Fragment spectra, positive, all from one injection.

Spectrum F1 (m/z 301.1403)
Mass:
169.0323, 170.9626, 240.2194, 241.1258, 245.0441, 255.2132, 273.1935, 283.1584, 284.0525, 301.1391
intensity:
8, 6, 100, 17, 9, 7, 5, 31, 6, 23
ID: Ion formula C16H22NaO4+; adduct and structure open. This ion alone may not settle the call. tR 12.5 min.

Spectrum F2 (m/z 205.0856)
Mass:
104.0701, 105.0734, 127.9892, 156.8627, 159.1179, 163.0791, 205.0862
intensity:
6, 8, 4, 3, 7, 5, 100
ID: Best ion formula, uncertain: C12H13O3+. This scan alone may not settle the call. tR 12.5 min.

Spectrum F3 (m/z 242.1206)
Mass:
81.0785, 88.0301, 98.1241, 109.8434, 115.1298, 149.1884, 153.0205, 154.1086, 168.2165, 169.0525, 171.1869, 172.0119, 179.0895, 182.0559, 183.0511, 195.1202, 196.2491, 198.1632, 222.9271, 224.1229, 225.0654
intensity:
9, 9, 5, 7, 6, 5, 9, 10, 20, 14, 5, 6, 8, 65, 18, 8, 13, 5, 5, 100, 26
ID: Best ion formula, uncertain: C12H20NO2S+. This scan alone may not settle the call. Much of the strong signal is not assigned to this ion. tR 12.6 min.

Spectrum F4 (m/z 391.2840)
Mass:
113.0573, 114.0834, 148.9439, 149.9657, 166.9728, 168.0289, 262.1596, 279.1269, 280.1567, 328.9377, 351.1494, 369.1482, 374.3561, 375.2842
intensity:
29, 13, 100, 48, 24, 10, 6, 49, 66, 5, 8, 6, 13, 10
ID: Best ion formula, uncertain: C24H39O4+. This scan alone may not settle the call. Much of the strong signal is not assigned to this ion. tR 12.6 min.

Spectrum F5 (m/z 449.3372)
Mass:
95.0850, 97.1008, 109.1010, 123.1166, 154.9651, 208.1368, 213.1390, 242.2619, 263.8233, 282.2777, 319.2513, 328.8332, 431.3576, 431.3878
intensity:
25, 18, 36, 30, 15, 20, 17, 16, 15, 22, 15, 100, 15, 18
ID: Best ion formula, uncertain: C26H45N2O4+. This scan alone may not settle the call. tR 12.6 min.

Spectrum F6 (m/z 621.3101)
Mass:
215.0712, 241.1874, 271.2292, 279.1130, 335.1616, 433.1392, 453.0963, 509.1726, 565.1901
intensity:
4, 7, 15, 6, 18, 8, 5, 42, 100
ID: Ion formula C33H51O7P2+; adduct and structure open. This scan alone may not settle the call. Much of the strong signal is not assigned to this ion. tR 12.7 min.

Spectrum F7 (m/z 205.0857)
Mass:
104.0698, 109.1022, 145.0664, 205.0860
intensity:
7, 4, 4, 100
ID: Best ion formula, uncertain: C12H13O3+. This scan alone may not settle the call. tR 12.7 min.

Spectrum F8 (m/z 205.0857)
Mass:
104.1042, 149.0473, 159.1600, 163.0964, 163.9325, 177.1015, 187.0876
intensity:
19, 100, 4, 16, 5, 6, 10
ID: Best ion formula, uncertain: C12H13O3+. This scan alone may not settle the call. Much of the strong signal is not assigned to this ion. tR 12.7 min.

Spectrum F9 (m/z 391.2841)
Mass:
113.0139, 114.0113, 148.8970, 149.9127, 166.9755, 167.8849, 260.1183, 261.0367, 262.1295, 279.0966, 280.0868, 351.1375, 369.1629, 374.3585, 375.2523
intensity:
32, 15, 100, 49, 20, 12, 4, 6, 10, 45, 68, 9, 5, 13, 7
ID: Best ion formula, uncertain: C24H39O4+. This scan alone may not settle the call. Much of the strong signal is not assigned to this ion. tR 12.8 min.

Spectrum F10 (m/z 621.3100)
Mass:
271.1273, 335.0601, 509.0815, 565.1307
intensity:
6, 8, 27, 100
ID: Ion formula C33H51O7P2+; adduct and structure open. This scan alone may not settle the call. Much of the strong signal is not assigned to this ion. tR 12.9 min.

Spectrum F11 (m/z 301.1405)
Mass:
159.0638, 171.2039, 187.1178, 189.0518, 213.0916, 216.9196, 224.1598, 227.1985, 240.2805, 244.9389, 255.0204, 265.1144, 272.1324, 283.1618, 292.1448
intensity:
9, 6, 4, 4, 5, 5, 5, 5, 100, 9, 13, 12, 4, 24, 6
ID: Ion formula C16H22NaO4+; adduct and structure open. This ion alone may not settle the call. Much of the strong signal is not assigned to this ion. tR 12.9 min.

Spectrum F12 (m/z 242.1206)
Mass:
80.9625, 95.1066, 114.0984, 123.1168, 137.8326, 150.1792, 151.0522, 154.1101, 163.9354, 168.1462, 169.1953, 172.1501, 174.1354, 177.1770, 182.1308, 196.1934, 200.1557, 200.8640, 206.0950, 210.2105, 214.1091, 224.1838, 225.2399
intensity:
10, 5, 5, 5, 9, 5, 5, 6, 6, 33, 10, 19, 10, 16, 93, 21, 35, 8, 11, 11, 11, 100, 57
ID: Best ion formula, uncertain: C12H20NO2S+. This scan alone may not settle the call. Much of the strong signal is not assigned to this ion. tR 13.0 min.

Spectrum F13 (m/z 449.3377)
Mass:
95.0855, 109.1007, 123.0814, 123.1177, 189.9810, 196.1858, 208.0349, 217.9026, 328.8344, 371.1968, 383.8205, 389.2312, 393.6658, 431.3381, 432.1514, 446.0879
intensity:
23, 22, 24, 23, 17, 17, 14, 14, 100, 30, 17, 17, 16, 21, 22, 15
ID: Best ion formula, uncertain: C26H45N2O4+. This scan alone may not settle the call. tR 13.0 min.

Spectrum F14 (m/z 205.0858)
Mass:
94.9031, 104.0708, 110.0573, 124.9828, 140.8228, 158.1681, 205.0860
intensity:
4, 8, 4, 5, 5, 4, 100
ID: Best ion formula, uncertain: C12H13O3+. This scan alone may not settle the call. tR 13.1 min.

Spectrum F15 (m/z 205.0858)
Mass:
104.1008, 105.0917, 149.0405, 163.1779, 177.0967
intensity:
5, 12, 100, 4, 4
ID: Best ion formula, uncertain: C12H13O3+. This scan alone may not settle the call. Much of the strong signal is not assigned to this ion. tR 13.1 min.

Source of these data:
Species: Homo sapiens
Mass spectrometer: LTQ Velos ETD
Preparation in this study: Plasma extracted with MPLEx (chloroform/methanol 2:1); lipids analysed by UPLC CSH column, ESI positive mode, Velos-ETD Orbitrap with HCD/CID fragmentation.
Material: blood plasma
Method: LC-MS/MS lipidomics, positive mode
Clinical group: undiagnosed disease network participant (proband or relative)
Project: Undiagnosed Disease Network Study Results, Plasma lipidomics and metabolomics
